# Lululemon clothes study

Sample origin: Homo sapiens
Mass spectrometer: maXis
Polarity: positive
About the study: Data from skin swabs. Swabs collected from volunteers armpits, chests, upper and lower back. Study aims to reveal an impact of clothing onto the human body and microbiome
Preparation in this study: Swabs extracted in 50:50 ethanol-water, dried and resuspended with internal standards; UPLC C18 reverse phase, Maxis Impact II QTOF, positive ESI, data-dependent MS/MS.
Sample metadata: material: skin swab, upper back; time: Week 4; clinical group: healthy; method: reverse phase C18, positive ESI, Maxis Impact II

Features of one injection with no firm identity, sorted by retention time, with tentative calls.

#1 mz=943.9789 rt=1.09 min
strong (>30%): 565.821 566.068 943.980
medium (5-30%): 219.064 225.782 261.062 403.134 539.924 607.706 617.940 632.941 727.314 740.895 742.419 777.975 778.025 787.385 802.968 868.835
Losses from the precursor: C2H8NO4P to 802.968, C8H13NO5 to 740.895.

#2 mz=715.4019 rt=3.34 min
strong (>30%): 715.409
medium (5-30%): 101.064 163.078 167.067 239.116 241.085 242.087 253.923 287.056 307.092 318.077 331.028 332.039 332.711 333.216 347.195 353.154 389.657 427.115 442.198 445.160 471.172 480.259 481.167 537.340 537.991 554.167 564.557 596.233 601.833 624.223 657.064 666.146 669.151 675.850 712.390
Ion formula probably C31H64NaO16+. Another ion of the same compound would help confirm this.

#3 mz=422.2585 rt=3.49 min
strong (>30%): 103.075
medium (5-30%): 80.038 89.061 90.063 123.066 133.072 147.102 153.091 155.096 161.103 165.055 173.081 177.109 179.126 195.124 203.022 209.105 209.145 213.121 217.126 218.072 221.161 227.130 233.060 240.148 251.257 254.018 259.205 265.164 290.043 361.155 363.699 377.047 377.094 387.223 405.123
Losses from the precursor: H2O + NH3 to 387.223. Small ions: 89.061 C4H9O2+. Commonly read as 89.061 (polyethylene glycol unit), though other structures fit.

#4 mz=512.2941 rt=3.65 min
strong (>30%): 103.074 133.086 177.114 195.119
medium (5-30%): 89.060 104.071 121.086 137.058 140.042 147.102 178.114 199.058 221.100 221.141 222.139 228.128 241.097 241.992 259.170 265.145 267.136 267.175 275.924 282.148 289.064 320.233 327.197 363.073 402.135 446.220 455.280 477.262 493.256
Losses from the precursor: H2O + NH3 to 477.262. Small ions: 121.086 C5H13O3+, 104.071 C4H10NO2+, 89.060 C4H9O2+. Commonly read as 89.060 (polyethylene glycol unit), though other structures fit.

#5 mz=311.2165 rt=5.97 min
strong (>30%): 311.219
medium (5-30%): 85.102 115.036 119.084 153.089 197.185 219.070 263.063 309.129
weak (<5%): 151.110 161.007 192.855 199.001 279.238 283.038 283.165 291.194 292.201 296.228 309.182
Ion formula probably C16H32NaO4+. Another ion of the same compound would help confirm this.

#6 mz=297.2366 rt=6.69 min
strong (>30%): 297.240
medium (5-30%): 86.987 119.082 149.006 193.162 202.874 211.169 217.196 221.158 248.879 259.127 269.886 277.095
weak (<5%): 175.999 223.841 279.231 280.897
Ion formula probably C16H34NaO3+. Another ion of the same compound would help confirm this.
